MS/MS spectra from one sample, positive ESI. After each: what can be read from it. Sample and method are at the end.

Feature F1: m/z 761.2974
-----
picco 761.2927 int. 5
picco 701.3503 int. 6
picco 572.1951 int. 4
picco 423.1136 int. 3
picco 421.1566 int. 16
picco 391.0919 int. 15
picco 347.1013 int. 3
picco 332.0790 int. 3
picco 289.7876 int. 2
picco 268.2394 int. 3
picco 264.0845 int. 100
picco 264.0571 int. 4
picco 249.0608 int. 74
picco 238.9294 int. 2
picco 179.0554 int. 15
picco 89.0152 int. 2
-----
Best ion formula, uncertain: C36H50NaO16+. A better scan would help confirm this. RT = 3.6 min.
Fragment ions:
- 761.2927 precursor
- 421.1566 C14H29O14+
- 249.0608 C9H13O8+
- 179.0554 C6H11O6+

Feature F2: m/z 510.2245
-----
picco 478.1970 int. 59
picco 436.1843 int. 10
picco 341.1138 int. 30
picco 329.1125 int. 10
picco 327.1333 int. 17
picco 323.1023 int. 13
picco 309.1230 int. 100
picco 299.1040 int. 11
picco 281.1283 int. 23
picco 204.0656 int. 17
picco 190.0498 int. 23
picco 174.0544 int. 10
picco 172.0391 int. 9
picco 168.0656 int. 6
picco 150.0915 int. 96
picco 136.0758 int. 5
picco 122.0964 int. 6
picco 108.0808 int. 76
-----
Best ion formula, uncertain: C27H32N3O7+. RT = 3.6 min.
Fragment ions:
- 478.1970 C26H28N3O6+ (CH4O lost)
- 341.1138 C18H17N2O5+ (C9H15NO2 lost)
- 329.1125 C17H17N2O5+ (C10H15NO2 lost)
- 327.1333 C18H19N2O4+ (C9H13NO3 lost)
- 323.1023 C18H15N2O4+ (C9H17NO3 lost)
- 309.1230 C18H17N2O3+
- 299.1040 C16H15N2O4+
- 281.1283 C17H17N2O2+
- 204.0656 C11H10NO3+
- 190.0498 C10H8NO3+
- 174.0544 C10H8NO2+
- 172.0391 C10H6NO2+
- 168.0656 C8H10NO3+
- 150.0915 C9H12NO+
- 136.0758 C8H10NO+
- 122.0964 C8H12N+
- 108.0808 C7H10N+

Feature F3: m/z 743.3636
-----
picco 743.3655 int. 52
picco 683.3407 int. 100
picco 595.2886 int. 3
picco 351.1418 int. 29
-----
Likely Cucurbitacin B 2-O-beta-D-glucoside, CC(=O)OC(C)(C)C=CC(=O)C(C)(O)C1C(O)CC2(C)C3CC=C4C(CC(OC5OC(CO)C(O)C(O)C5O)C(=O)C4(C)C)C3(C)C(=O)CC12C or a close isomer (C38H56O13, [M+Na]+). A better scan would help confirm this. RT = 3.7 min.
Structure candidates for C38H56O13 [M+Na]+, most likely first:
- Cucurbitacin B 2-O-beta-D-glucoside, CC(=O)OC(C)(C)C=CC(=O)C(C)(O)C1C(O)CC2(C)C3CC=C4C(CC(OC5OC(CO)C(O)C(O)C5O)C(=O)C4(C)C)C3(C)C(=O)CC12C 39%
- CC(=O)OC(C)(C)C=CC(=O)C(C)(O)C1C(OC2OC(CO)C(O)C(O)C2O)CC2(C)C3CC=C4C(CC(O)C(=O)C4(C)C)C3(C)C(=O)CC12C 4%
- CC(=O)OC(C)(C)C=CC(=O)C(C)(O)C1C(O)CC2(C)C3CC=C4C(CC5OC6OC(CO)C(O)C(O)C6OC5(O)C4(C)C)C3(C)C(=O)CC12C 4%
- none of these 53%
Fragment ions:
- 743.3655 precursor
- 683.3407 C36H52NaO11+ (C2H4O2 lost)
- 351.1418 C16H24NaO7+

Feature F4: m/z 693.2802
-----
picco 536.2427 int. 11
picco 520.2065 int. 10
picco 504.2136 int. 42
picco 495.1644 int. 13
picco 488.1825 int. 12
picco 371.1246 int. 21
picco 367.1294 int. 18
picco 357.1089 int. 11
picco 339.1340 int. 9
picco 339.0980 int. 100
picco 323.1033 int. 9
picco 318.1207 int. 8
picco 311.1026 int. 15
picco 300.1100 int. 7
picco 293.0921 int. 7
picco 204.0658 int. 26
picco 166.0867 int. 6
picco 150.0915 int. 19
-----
Low-mass fragments fit 166.0867 C9H12NO2+, 150.0915 C9H12NO+. No formula scored well. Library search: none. RT = 3.6 min

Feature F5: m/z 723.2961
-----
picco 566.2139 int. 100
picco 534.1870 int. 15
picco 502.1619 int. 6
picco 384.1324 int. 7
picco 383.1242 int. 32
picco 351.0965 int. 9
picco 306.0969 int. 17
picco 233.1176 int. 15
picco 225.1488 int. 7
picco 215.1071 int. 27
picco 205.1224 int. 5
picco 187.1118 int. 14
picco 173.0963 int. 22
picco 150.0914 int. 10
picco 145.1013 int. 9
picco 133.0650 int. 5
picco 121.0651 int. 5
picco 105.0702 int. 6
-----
Low-mass fragments fit 150.0914 C9H12NO+, 145.1013 C11H13+, 105.0702 C8H9+. No formula scored well. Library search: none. RT = 3.6 min

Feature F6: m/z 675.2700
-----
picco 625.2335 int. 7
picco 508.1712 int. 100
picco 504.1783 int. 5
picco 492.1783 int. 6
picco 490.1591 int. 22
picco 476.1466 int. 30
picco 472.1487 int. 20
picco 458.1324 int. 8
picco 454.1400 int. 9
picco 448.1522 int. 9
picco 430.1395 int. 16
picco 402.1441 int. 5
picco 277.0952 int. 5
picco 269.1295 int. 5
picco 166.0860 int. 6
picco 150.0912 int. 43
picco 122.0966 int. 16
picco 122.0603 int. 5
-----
Best ion formula, uncertain: C35H39N4O10+. A better scan would help confirm this. RT = 3.7 min.
Fragment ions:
- 508.1712 C26H26N3O8+ (C9H13NO2 lost)
- 476.1466 C25H22N3O7+ (C10H17NO3 lost)
- 454.1400 C26H20N3O5+
- 430.1395 C24H20N3O5+
- 402.1441 C23H20N3O4+
- 269.1295 C16H17N2O2+
- 166.0860 C9H12NO2+
- 150.0912 C9H12NO+
- 122.0966 C8H12N+
- 122.0603 C7H8NO+

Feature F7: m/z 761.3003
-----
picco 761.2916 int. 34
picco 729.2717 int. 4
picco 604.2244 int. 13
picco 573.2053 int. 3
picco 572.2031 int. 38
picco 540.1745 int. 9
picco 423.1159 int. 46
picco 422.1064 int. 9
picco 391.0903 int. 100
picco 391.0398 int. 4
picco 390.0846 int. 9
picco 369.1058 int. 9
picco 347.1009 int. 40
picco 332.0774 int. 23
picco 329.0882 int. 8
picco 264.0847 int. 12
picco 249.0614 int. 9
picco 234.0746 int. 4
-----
Best ion formula, uncertain: C36H50NaO16+. A better scan would help confirm this. RT = 3.6 min

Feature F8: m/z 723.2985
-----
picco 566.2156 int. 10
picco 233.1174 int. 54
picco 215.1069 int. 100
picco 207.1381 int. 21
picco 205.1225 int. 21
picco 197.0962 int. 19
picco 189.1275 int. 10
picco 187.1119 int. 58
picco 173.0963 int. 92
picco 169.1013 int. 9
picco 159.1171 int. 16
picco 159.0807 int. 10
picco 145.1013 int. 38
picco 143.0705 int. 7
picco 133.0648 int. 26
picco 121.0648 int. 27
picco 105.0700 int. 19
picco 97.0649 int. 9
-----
Low-mass fragments fit 169.1013 C13H13+, 159.1171 C12H15+, 145.1013 C11H13+, 143.0705 C7H11O3+, 121.0648 C8H9O+, 105.0700 C8H9+, 97.0649 C6H9O+. Candidate ion formulas, none certain: C34H47N2O15+, score 0.37. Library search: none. RT = 3.6 min

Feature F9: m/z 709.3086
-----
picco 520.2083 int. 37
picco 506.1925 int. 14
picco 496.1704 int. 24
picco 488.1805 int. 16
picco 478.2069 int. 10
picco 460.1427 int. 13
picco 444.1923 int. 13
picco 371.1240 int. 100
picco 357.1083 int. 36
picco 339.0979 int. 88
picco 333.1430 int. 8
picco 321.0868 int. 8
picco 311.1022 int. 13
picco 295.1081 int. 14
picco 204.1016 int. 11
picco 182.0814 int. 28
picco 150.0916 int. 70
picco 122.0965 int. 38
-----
Low-mass fragments fit 150.0916 C9H12NO+, 122.0965 C8H12N+. No formula scored well. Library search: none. RT = 3.6 min

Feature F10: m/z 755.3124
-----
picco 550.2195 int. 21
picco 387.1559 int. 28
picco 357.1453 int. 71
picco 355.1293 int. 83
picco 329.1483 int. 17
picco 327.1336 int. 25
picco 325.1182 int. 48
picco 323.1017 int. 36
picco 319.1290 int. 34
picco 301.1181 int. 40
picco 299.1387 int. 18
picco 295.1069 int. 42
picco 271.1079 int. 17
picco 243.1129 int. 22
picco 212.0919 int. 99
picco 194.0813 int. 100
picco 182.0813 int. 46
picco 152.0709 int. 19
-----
Low-mass fragments fit 152.0709 C8H10NO2+. Candidate ion formulas, none certain: C30H52N4O16P+, score 0.13. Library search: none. RT = 3.6 min

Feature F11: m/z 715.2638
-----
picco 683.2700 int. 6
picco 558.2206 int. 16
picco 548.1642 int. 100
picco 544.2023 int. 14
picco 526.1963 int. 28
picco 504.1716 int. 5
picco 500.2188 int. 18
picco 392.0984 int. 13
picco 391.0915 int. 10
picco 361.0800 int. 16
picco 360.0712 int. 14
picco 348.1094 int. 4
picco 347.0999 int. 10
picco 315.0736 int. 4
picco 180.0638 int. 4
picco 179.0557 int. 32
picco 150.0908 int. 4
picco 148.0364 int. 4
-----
Candidate ion formulas, none certain: C40H40N2NaO9+, score 0.10. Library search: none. RT = 3.6 min

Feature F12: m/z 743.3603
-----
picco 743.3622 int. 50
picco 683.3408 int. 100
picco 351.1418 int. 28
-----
Likely Cucurbitacin B 2-O-beta-D-glucoside, CC(=O)OC(C)(C)C=CC(=O)C(C)(O)C1C(O)CC2(C)C3CC=C4C(CC(OC5OC(CO)C(O)C(O)C5O)C(=O)C4(C)C)C3(C)C(=O)CC12C or a close isomer (C38H56O13, [M+Na]+). RT = 3.7 min.
Structure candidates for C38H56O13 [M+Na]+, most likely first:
- Cucurbitacin B 2-O-beta-D-glucoside, CC(=O)OC(C)(C)C=CC(=O)C(C)(O)C1C(O)CC2(C)C3CC=C4C(CC(OC5OC(CO)C(O)C(O)C5O)C(=O)C4(C)C)C3(C)C(=O)CC12C 49%
- CC(=O)OC(C)(C)C=CC(=O)C(C)(O)C1C(OC2OC(CO)C(O)C(O)C2O)CC2(C)C3CC=C4C(CC(O)C(=O)C4(C)C)C3(C)C(=O)CC12C 5%
- CC(=O)OC(C)(C)C=CC(=O)C(C)(O)C1C(O)CC2(C)C3CC=C4C(CC5OC6OC(CO)C(O)C(O)C6OC5(O)C4(C)C)C3(C)C(=O)CC12C 5%
- none of these 41%
Fragment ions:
- 743.3622 precursor
- 683.3408 C36H52NaO11+ (C2H4O2 lost)
- 351.1418 C16H24NaO7+

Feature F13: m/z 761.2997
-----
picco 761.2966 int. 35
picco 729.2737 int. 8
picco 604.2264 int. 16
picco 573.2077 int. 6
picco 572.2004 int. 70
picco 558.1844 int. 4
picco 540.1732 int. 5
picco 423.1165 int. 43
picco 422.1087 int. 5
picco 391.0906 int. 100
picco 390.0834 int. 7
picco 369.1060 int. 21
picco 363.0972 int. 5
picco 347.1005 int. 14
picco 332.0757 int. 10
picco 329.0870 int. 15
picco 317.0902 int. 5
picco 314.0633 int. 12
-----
Best ion formula, uncertain: C36H50NaO16+. A better scan would help confirm this. RT = 3.7 min

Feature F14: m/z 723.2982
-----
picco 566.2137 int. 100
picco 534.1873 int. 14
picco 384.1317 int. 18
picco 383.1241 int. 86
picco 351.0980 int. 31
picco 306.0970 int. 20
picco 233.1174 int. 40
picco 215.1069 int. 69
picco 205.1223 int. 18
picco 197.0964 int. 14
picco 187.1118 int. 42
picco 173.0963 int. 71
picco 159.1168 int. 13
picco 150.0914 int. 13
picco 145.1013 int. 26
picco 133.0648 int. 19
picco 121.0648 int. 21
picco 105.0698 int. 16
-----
Low-mass fragments fit 159.1168 C12H15+, 150.0914 C9H12NO+, 145.1013 C11H13+, 121.0648 C8H9O+, 105.0698 C8H9+. Candidate ion formulas, none certain: C34H47N2O15+, score 0.16. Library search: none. RT = 3.5 min

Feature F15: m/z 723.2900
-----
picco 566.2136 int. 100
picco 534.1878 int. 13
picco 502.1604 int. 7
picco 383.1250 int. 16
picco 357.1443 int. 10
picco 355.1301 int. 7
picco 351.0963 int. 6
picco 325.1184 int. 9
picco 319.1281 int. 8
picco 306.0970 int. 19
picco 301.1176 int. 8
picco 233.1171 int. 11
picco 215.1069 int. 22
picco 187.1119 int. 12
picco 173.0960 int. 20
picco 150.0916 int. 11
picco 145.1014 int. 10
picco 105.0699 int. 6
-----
Low-mass fragments fit 150.0916 C9H12NO+, 145.1014 C11H13+, 105.0699 C8H9+. No formula scored well. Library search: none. RT = 3.6 min

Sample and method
Sample origin: Cucumis melo
Mass spectrometer: Q Exactive
Sample metadata: treatment: Pseudomonas 3610; material: leaf 6
Title: bacterized plants
Repository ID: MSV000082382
